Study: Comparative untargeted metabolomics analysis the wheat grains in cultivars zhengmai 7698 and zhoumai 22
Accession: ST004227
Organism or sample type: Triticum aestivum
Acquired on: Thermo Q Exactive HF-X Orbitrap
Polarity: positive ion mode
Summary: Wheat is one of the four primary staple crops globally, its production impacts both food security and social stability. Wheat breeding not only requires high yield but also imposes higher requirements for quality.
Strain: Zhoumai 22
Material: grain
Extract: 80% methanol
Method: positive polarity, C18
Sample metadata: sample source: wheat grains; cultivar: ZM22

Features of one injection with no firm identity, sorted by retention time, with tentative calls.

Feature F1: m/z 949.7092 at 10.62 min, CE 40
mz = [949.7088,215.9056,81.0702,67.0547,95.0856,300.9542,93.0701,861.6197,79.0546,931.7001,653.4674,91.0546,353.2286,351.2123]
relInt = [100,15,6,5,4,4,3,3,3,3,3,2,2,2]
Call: Best ion formula, uncertain: C57H98NaO9+.
Fragment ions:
949.7088: precursor
931.7001: C57H96NaO8+ (H2O lost)
353.2286: C27H29+
351.2123: C27H27+
95.0856: C7H11+
93.0701: C7H9+
91.0546: C7H7+
81.0702: C6H9+
79.0546: C6H7+
67.0547: C5H7+

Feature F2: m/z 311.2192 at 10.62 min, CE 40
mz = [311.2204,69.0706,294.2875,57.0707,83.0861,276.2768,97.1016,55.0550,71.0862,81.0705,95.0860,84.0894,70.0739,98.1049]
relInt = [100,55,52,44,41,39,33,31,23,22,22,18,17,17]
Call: Best ion formula, uncertain: C16H32NaO4+. The spectrum may be mixed.
Fragment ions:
311.2204: precursor
97.1016: C7H13+
95.0860: C7H11+
83.0861: C6H11+
81.0705: C6H9+
71.0862: C5H11+
69.0706: C5H9+
57.0707: C4H9+
55.0550: C4H7+

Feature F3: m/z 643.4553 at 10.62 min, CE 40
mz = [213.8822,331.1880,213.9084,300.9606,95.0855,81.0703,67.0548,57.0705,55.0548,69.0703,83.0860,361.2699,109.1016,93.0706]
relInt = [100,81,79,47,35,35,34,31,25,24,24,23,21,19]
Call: Best ion formula, uncertain: C37H64NaO7+. This ion alone may not settle the call. The spectrum may be mixed.
Fragment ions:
331.1880: C18H28NaO4+
109.1016: C8H13+
95.0855: C7H11+
93.0706: C7H9+
83.0860: C6H11+
81.0703: C6H9+
69.0703: C5H9+
67.0548: C5H7+
57.0705: C4H9+
55.0548: C4H7+

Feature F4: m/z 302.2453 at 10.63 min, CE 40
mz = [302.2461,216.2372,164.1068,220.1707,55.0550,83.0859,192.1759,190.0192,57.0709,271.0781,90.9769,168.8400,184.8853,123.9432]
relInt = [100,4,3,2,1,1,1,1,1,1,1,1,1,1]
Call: Composition C18H33NNaO+; not identified further. This ion alone may not settle the call.

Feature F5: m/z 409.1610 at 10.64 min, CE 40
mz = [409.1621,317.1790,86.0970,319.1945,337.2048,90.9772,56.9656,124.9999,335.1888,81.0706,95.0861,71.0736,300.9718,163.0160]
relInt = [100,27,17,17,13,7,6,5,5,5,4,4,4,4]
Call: By mass alone: 95.0861 C7H11+, 86.0970 C5H12N+, 81.0706 C6H9+. No confident formula. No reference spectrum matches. The spectrum may be mixed.

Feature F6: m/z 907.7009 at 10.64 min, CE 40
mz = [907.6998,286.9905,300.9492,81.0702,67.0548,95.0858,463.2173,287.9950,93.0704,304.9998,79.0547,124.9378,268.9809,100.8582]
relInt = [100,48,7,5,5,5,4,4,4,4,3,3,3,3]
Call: By mass alone: 95.0858 C7H11+, 93.0704 C7H9+, 81.0702 C6H9+, 79.0547 C6H7+, 67.0548 C5H7+. No confident formula. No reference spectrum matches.

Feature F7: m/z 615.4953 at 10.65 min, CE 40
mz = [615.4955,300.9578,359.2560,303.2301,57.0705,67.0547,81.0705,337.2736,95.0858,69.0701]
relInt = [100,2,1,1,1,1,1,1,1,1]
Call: Best ion formula, uncertain: C37H68NaO5+. A better scan would help confirm this.
Fragment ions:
615.4955: precursor
359.2560: C21H36NaO3+
303.2301: C18H32NaO2+
95.0858: C7H11+
81.0705: C6H9+
69.0701: C5H9+
67.0547: C5H7+
57.0705: C4H9+

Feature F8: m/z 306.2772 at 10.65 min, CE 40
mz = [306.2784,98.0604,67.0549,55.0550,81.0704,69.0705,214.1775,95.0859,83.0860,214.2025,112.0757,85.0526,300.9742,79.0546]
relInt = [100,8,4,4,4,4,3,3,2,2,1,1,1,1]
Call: By mass alone: 112.0757 C6H10NO+, 98.0604 C5H8NO+, 95.0859 C7H11+, 83.0860 C6H11+, 81.0704 C6H9+, 79.0546 C6H7+, 69.0705 C5H9+, 67.0549 C5H7+, 55.0550 C4H7+. Candidate ion formulas, none certain: C18H37NNaO+ (78% of fragment height). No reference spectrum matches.

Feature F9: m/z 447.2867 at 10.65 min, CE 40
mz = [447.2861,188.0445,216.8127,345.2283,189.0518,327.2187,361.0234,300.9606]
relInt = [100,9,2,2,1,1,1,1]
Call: Ion C28H40NaO3+, likely [M+Na]+ of C28H40O3; structure open. Class: Prenol lipids. A better scan would help confirm this.
Ranked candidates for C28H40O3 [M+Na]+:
COC1=CC(=O)C(C)=C(CC=C(C)CCC=C(C)CCC=C(C)CCC=C(C)C)C1=O: 0.19
not listed: 0.81
Fragment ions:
447.2861: precursor
189.0518: C9H10NaO3+
188.0445: C9H9NaO3+•

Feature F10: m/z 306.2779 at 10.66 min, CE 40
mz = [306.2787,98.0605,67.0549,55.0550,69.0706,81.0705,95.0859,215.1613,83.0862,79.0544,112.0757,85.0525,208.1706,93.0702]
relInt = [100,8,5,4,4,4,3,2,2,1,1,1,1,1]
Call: Ion C20H36NO+, likely [M+H]+ of C20H35NO; structure open.
Ranked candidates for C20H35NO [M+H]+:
2-[(8Z,11Z)-heptadeca-8,11-dienyl]-4,5-dihydro-1,3-oxazole, CCCCCC=CCC=CCCCCCCCC1=NCCO1: 0.30
not listed: 0.70
Fragment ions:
306.2787: precursor
208.1706: C13H22NO+ (C7H14 lost)
112.0757: C6H10NO+
98.0605: C5H8NO+
95.0859: C7H11+
93.0702: C7H9+
83.0862: C6H11+
81.0705: C6H9+
79.0544: C6H7+
69.0706: C5H9+
67.0549: C5H7+
55.0550: C4H7+

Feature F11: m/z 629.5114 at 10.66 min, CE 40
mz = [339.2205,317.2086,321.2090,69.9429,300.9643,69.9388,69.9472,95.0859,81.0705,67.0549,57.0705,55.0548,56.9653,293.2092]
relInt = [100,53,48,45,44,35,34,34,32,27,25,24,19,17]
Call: Best ion formula, uncertain: C38H70NaO5+.

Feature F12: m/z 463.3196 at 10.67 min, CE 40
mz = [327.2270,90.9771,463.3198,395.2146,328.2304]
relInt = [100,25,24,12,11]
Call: Best ion formula, uncertain: C29H44NaO3+. This ion alone may not settle the call. The spectrum may be mixed.

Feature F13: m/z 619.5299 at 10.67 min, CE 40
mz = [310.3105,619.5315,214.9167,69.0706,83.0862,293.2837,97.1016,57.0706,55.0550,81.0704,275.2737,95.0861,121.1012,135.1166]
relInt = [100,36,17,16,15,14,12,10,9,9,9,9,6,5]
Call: By mass alone: 135.1166 C10H15+, 121.1012 C9H13+, 97.1016 C7H13+, 95.0861 C7H11+, 83.0862 C6H11+, 81.0704 C6H9+, 69.0706 C5H9+, 57.0706 C4H9+, 55.0550 C4H7+. No confident formula. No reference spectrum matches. The spectrum may be mixed.

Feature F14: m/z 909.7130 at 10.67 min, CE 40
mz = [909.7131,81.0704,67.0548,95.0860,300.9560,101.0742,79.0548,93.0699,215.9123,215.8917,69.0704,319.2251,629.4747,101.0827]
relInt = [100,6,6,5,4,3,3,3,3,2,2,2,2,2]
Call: Best ion formula, uncertain: C55H98NaO8+.
Fragment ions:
909.7131: precursor
629.4747: C37H66NaO6+
319.2251: C18H32NaO3+
95.0860: C7H11+
93.0699: C7H9+
81.0704: C6H9+
79.0548: C6H7+
69.0704: C5H9+
67.0548: C5H7+

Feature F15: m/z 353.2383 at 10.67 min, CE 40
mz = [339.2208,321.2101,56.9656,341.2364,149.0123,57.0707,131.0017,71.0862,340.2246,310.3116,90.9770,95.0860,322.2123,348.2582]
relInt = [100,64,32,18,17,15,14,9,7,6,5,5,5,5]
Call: By mass alone: 95.0860 C7H11+, 71.0862 C5H11+, 57.0707 C4H9+. No confident formula. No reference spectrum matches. The spectrum may be mixed.

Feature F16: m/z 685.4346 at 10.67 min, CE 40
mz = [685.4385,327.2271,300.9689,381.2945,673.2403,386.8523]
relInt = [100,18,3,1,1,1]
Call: Best ion formula, uncertain: C42H63NaO4P+. This ion alone may not settle the call. The spectrum may be mixed.

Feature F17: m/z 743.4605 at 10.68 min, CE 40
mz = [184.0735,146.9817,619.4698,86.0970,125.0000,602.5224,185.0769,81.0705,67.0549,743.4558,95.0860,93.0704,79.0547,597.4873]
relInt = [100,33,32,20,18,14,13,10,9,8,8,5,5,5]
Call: By mass alone: 95.0860 C7H11+, 93.0704 C7H9+, 86.0970 C5H12N+, 81.0705 C6H9+, 67.0549 C5H7+. No confident formula. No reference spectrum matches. The spectrum may be mixed.

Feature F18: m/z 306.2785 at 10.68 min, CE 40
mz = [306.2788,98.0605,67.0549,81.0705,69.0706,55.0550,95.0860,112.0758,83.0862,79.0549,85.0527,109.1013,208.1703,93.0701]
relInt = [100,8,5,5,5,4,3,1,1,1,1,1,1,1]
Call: Ion C20H36NO+, likely [M+H]+ of C20H35NO; structure open.
Ranked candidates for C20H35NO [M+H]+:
2-[(8Z,11Z)-heptadeca-8,11-dienyl]-4,5-dihydro-1,3-oxazole, CCCCCC=CCC=CCCCCCCCC1=NCCO1: 0.30
not listed: 0.70
Fragment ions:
306.2788: precursor
208.1703: C13H22NO+ (C7H14 lost)
112.0758: C6H10NO+
109.1013: C8H13+
98.0605: C5H8NO+
95.0860: C7H11+
93.0701: C7H9+
83.0862: C6H11+
81.0705: C6H9+
79.0549: C6H7+
69.0706: C5H9+
67.0549: C5H7+
55.0550: C4H7+

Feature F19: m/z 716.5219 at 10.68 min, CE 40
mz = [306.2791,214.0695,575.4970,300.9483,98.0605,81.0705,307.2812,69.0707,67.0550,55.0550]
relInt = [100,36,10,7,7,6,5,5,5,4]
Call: Ion C39H75NO8P+, likely [M+H]+ of C39H74NO8P; structure open. Class: Glycerophospholipids.
Ranked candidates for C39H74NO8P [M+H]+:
LNAPE 16:0/N-18:2, CCCCCC=CCC=CCCCCCCCC(=O)NCCOP(=O)(O)OCC(O)COC(=O)CCCCCCCCCCCCCCC: 0.30
CCCCCC=CCC=CCCCCCCCC(=O)NCCOP(=O)(O)OCC(COCCCCCCCCCCCCCC)OC(C)=O: 0.08
CCCCCC=CCC=CCCCCCCCCCCCCCCCC(=O)NCCOP(=O)(O)OCC(O)COC(=O)CCCCCCC: 0.03
not listed: 0.59
Fragment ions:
306.2791: C20H36NO+
98.0605: C5H8NO+
81.0705: C6H9+
69.0707: C5H9+
67.0550: C5H7+
55.0550: C4H7+

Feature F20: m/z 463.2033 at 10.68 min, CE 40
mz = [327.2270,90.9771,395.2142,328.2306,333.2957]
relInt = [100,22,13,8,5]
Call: No confident formula. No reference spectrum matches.

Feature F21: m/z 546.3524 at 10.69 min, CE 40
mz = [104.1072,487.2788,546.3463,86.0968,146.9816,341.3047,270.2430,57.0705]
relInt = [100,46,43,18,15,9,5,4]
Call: Ion C26H54NNaO7P+, likely [M+Na]+ of C26H54NO7P; structure open.
Fragment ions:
341.3047: C21H41O3+
270.2430: C16H32NO2+
146.9816: C2H5NaO4P+
104.1072: C5H14NO+
86.0968: C5H12N+
57.0705: C4H9+

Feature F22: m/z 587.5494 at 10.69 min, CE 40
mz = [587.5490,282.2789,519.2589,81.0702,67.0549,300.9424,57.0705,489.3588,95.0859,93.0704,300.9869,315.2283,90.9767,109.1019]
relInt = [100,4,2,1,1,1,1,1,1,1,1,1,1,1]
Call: Best ion formula, uncertain: C36H72N2NaO2+. This ion alone may not settle the call.
Fragment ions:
587.5490: precursor
282.2789: C18H36NO+
109.1019: C8H13+
95.0859: C7H11+
93.0704: C7H9+
81.0702: C6H9+
67.0549: C5H7+
57.0705: C4H9+

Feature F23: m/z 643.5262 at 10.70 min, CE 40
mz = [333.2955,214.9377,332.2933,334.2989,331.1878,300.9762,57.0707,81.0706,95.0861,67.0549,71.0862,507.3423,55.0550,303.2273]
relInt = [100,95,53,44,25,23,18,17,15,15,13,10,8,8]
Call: Best ion formula, uncertain: C39H72NaO5+. A better scan would help confirm this. The spectrum may be mixed.

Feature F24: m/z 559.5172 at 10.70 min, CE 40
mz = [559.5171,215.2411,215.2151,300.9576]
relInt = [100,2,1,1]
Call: Composition C34H68N2NaO2+; not identified further. This ion alone may not settle the call.

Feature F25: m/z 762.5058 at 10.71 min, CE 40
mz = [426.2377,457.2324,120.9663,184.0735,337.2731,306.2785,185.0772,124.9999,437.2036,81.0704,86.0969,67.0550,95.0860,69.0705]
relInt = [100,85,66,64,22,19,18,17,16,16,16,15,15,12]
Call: Best ion formula, uncertain: C41H74NNaO8P+.
Fragment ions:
457.2324: C21H39NaO7P+
426.2377: C20H38NNaO5P+
337.2731: C19H38NaO3+
306.2785: C18H37NNaO+
95.0860: C7H11+
86.0969: C5H12N+
81.0704: C6H9+
69.0705: C5H9+
67.0550: C5H7+

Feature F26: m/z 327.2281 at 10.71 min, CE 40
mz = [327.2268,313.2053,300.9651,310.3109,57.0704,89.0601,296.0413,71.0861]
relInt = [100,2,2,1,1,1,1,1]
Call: By mass alone: 89.0601 C4H9O2+, 71.0861 C5H11+, 57.0704 C4H9+. Possible markers: 89.0601 (polyethylene glycol unit). No confident formula. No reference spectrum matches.

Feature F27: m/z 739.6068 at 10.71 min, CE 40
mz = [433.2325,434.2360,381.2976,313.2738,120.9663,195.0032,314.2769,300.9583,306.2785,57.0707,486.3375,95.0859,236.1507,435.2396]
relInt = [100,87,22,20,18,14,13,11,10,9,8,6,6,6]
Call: Best ion formula, uncertain: C42H84NaO8+. Some main peaks are unassigned, so the spectrum may be mixed.

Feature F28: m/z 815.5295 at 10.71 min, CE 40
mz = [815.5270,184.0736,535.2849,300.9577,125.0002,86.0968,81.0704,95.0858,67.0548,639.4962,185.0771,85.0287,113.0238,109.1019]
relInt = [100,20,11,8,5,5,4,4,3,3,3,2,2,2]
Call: By mass alone: 113.0238 C5H5O3+, 109.1019 C8H13+, 95.0858 C7H11+, 86.0968 C5H12N+, 85.0287 C4H5O2+, 81.0704 C6H9+, 67.0548 C5H7+. No confident formula. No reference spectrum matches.

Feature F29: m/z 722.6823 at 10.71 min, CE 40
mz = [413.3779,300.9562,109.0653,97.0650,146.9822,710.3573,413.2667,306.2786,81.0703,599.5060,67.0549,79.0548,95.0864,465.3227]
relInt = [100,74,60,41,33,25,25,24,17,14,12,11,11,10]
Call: A weak lead: CE 22:2, C49H84O2, [M+NH4]+.
Fragment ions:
413.3779: C29H49O+
109.0653: C7H9O+
97.0650: C6H9O+
95.0864: C7H11+
81.0703: C6H9+
79.0548: C6H7+
67.0549: C5H7+
